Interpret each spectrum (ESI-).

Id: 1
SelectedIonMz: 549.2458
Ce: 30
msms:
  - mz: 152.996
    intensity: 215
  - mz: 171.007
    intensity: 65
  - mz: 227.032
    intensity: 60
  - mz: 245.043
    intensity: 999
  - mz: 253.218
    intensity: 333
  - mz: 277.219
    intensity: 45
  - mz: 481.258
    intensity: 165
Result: Likely the lipid LPA 18:1 (C21H41O7P, [M+CF3COO]-). Another ion of the same compound would help confirm this. Observed at 7.4 min.
Peak assignments: 277.219: C15H30FO3-

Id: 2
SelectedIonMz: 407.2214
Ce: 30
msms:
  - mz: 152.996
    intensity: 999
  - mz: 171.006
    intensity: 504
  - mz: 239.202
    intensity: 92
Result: Likely the lipid LPA 16:1 (C19H37O7P, [M-H]-). Observed at 7.4 min.
Peak assignments: 239.202: C15H27O2- | 171.006: C3H8O6P- | 152.996: C3H6O5P-

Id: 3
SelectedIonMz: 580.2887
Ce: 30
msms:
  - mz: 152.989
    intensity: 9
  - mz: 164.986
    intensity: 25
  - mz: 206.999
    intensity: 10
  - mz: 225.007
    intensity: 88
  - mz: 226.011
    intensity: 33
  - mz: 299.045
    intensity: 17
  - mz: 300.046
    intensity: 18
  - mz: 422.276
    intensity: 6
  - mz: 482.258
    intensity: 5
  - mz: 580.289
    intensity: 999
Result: Likely the lipid SQMG 18:2 (C27H48O11S, [M-H]-). The selected precursor is its M+1 isotope peak. Observed at 7.4 min.

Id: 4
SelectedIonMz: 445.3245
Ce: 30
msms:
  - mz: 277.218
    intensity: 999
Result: Formula candidates: C28H46O2P-, score 0.27. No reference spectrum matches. The spectrum may be mixed. Observed at 7.4 min.

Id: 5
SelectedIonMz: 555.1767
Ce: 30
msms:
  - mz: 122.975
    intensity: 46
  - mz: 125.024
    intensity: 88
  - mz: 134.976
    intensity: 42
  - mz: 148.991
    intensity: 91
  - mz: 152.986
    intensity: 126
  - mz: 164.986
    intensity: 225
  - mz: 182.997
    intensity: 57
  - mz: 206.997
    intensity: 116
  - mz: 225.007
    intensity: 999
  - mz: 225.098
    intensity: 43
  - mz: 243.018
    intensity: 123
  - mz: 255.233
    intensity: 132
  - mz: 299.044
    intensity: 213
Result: Formula candidates: C22H35O14S-, score 0.13. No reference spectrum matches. The spectrum may be mixed. Observed at 7.5 min.

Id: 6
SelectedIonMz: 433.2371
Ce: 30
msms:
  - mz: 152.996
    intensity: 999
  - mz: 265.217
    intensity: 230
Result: Likely the lipid LPA 18:2 (C21H39O7P, [M-H]-). Observed at 7.5 min.
Peak assignments: 265.217: C17H29O2- | 152.996: C3H6O5P-

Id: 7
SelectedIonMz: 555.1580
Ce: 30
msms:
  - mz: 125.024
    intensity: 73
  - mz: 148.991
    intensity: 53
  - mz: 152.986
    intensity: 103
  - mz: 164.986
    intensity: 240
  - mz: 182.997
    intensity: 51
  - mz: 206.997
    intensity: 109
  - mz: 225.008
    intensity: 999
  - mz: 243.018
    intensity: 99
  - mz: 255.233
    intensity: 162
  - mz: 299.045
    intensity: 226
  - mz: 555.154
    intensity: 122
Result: Formula candidates: C22H35O12S2-, score 0.92. Assuming C22H35O12S2-: peaks explained: 299.045 C9H15O9S-, 255.233 C16H31O2-, 243.018 C6H11O8S-, 225.008 C6H9O7S-, 206.997 C6H7O6S-, 182.997 C4H7O6S-, 164.986 C4H5O5S-, 152.986 C3H5O5S-, 148.991 C4H5O4S-, 125.024 C6H5O3-. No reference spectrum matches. The spectrum may be mixed. Observed at 7.5 min.

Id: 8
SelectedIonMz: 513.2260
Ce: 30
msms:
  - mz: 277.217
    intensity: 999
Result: Ion C23H39NaO9P-, likely [M-H+HCOONa]- of C22H39O7P; structure open. Likely class: Glycerophospholipids. Another ion of the same compound would help confirm this. Observed at 7.5 min.
Peak assignments: 277.217: C18H29O2-

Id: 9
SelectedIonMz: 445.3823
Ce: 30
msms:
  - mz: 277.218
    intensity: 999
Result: Formula candidates: C28H49N2O2-, score 0.32. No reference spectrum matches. The spectrum may be mixed. Observed at 7.5 min.

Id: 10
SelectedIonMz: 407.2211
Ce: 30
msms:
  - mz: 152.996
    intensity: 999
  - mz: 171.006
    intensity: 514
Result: Likely the lipid LPA 16:1 (C19H37O7P, [M-H]-). Observed at 7.6 min.
Peak assignments: 171.006: C3H8O6P- | 152.996: C3H6O5P-

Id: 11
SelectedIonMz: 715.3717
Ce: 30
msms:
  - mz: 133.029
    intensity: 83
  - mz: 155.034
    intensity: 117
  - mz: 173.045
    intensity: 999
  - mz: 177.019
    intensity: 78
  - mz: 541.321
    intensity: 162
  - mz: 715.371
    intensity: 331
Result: Formula candidates: C39H55O12-, score 0.77. If right, neutral C39H56O12, [M-H]-. Assuming C39H55O12-: peaks explained: 177.019 C9H5O4-, 173.045 C7H9O5-, 155.034 C7H7O4-, 133.029 C8H5O2-. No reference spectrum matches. Observed at 7.6 min.

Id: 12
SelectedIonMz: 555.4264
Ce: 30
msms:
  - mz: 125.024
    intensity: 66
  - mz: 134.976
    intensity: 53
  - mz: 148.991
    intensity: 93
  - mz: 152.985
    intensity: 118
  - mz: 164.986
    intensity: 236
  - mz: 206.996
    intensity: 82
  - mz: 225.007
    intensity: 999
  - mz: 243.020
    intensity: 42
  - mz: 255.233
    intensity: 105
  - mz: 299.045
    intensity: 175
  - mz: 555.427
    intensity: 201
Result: Formula candidates: C26H60N4O6P-, score 0.68. Assuming C26H60N4O6P-: fragment formulas: 255.233 C16H31O2-, 125.024 C6H5O3-. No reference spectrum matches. The spectrum may be mixed. Observed at 7.6 min.

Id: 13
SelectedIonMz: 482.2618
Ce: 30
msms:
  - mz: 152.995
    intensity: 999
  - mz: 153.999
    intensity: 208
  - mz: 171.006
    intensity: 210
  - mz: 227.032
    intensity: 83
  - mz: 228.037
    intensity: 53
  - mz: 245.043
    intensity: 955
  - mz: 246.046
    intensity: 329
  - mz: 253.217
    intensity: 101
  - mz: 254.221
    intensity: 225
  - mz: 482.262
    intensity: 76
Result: A weak lead: LPG 16:1, C22H43O9P, [M-H]-. The selected precursor is its M+1 isotope peak. Observed at 7.7 min.

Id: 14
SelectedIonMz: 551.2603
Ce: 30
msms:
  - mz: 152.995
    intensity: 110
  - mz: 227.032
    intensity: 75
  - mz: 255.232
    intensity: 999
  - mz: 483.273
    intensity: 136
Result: Likely the lipid LPG 16:0 (C22H45O9P, [M-H+HCOONa]-). Another ion of the same compound would help confirm this. Observed at 7.7 min.
Peak assignments: 483.273: C22H44O9P- (CHNaO2 lost) | 255.232: C16H31O2-

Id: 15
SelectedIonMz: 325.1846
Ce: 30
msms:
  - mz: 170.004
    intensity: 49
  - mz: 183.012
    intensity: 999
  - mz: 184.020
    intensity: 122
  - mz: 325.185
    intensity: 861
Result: [M-H]- of C18H30O3S; a weak lead is 4-dodecan-6-ylbenzenesulfonic acid, CCCCCCC(CCCCC)c1ccc(S(=O)(=O)O)cc1 or something close to it. Likely class: Benzene and substituted derivatives. Observed at 7.7 min.
Ranked candidates for C18H30O3S [M-H]-: 4-dodecan-3-ylbenzenesulfonic acid, CCCCCCCCCC(CC)c1ccc(S(=O)(=O)O)cc1, p=30% | 4-dodecan-2-ylbenzenesulfonic acid, CCCCCCCCCCC(C)c1ccc(S(=O)(=O)O)cc1, p=9% | 4-dodecan-6-ylbenzenesulfonic acid, CCCCCCC(CCCCC)c1ccc(S(=O)(=O)O)cc1, p=3% | 4-(4,6,8-trimethylnonan-3-yl)benzenesulfonic acid, CCC(c1ccc(S(=O)(=O)O)cc1)C(C)CC(C)CC(C)C, p=3% | not listed, p=55%
Peak assignments: 325.185: precursor | 184.020: C8H8O3S-• | 183.012: C8H7O3S-

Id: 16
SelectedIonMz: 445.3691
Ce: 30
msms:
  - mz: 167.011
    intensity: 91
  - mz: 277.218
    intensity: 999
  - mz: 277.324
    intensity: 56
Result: Formula candidates: C29H49O3-, score 0.86. If right, neutral C29H50O3, [M-H]-. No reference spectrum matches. The spectrum may be mixed. Observed at 7.7 min.

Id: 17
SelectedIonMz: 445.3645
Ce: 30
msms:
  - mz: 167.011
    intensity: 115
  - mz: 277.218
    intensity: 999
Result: Formula candidates: C24H49N2O5-, score 0.27. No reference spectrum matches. The spectrum may be mixed. Observed at 7.7 min.

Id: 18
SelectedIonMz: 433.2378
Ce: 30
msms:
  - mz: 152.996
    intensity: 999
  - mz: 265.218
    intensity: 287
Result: Likely the lipid LPA 18:2 (C21H39O7P, [M-H]-). Observed at 7.7 min.
Peak assignments: 265.218: C17H29O2- | 152.996: C3H6O5P-

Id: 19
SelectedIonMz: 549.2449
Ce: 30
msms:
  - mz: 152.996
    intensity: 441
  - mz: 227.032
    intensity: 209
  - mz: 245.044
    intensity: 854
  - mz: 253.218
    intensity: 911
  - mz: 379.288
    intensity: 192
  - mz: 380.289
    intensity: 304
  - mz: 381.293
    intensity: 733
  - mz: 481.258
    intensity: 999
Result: Tentative composition C23H41F3O9P-. Likely class: Glycerophospholipids. Another ion of the same compound would help confirm this. Observed at 7.7 min.
Peak assignments: 253.218: C16H29O2-

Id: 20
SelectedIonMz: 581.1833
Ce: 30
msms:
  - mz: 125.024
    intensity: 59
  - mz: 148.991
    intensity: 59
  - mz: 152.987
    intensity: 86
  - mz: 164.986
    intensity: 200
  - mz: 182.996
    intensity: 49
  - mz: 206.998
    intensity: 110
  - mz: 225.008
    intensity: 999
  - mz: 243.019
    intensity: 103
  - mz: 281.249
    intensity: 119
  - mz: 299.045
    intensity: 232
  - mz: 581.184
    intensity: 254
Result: Formula candidates: C26H35N2O9P2-, score 0.08. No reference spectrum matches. The spectrum may be mixed. Observed at 7.7 min.

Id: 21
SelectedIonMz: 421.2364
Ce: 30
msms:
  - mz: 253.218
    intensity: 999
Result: Ion C20H38O7P-, likely [M-H]- of C20H39O7P; structure open. Likely class: Glycerophospholipids. A better scan would help confirm this. Observed at 7.7 min.
Ranked candidates for C20H39O7P [M-H]-: CCCCCCC=CCCCCCCCC(=O)OCC(O)COP(=O)(O)OC (in silico), p=16% | CCCCCCC=CCCCCCCCC(=O)OC(CO)COP(=O)(O)OC (in silico), p=3% | not listed, p=81%
Peak assignments: 253.218: C16H29O2-

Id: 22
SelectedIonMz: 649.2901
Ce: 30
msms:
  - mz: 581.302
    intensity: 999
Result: A weak lead: SQMG 18:1, C27H50O11S, [M-H+HCOONa]-. Another ion of the same compound would help confirm this. Observed at 7.8 min.
Peak assignments: 581.302: C27H49O11S- (CHNaO2 lost)

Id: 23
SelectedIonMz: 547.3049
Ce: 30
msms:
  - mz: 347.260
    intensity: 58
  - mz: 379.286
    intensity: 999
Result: Formula: undetermined. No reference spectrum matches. Observed at 7.8 min.

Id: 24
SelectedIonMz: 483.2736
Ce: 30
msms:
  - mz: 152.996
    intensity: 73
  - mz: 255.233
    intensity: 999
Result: A weak lead: LPG 16:0, C22H45O9P, [M-H]-. Observed at 7.8 min.
Peak assignments: 255.233: C16H31O2- | 152.996: C3H6O5P-

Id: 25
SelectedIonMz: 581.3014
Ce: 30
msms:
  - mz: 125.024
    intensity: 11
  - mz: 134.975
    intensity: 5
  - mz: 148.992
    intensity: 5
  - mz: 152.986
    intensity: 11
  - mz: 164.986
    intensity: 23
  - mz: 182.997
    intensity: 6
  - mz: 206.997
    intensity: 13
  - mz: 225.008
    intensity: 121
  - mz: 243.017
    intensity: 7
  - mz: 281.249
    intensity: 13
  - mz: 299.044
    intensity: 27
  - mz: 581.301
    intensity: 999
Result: A weak lead: SQMG 18:1, C27H50O11S, [M-H]-. Observed at 7.8 min.
Peak assignments: 581.301: precursor | 299.044: C9H15O9S- | 281.249: C18H33O2- | 243.017: C6H11O8S- | 225.008: C6H9O7S- | 206.997: C6H7O6S- | 182.997: C4H7O6S- | 164.986: C4H5O5S- | 152.986: C3H5O5S- | 148.992: C4H5O4S- | 134.975: C3H3O4S- | 125.024: C6H5O3-

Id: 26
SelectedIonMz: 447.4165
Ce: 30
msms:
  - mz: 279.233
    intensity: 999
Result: Reads as multiply charged ion. Another ion of the same compound would help confirm this. The spectrum may be mixed. Observed at 7.9 min.

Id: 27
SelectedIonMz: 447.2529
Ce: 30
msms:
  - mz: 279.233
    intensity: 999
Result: [M-H]- of C22H41O7P; a weak lead is CCCCCC=CCC=CCCCCCCCC(=O)OCC(O)COP(=O)(O)OC or something close to it. Likely class: Glycerophospholipids. Observed at 7.9 min.
Ranked candidates for C22H41O7P [M-H]-: CCCCCC=CCC=CCCCCCCCC(=O)OCC(O)COP(=O)(O)OC, p=56% | CCCCCC=CCC=CCCCCCCCC(=O)OC(CO)COP(=O)(O)OC (in silico), p=6% | not listed, p=38%
Peak assignments: 279.233: C18H31O2-

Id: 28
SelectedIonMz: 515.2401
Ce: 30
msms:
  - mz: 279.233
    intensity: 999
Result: Ion C23H41NaO9P-, likely [M-H+HCOONa]- of C22H41O7P; structure open. Another ion of the same compound would help confirm this. Observed at 7.9 min.
Peak assignments: 279.233: C18H31O2-

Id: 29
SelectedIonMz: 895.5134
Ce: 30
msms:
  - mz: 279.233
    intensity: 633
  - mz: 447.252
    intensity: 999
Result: Tentative composition C44H81O14P2-. Observed at 8.0 min.
Peak assignments: 279.233: C18H31O2-

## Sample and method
Organism or sample type: Ipomoea batatas
Acquired on: Shimadzu LCMS-9030
Study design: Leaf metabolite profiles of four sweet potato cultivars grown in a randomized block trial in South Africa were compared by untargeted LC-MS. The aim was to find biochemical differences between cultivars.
Run details: extract: 80% methanol; material: leaves; strain: Blesbok; method: reversed-phase C18, negative mode, Shimadzu LCMS-9030 qTOF; chromatography: Reversed phase; Shim pack Velox C18 (100 x 2.1 mm, 2.7 um)
Project: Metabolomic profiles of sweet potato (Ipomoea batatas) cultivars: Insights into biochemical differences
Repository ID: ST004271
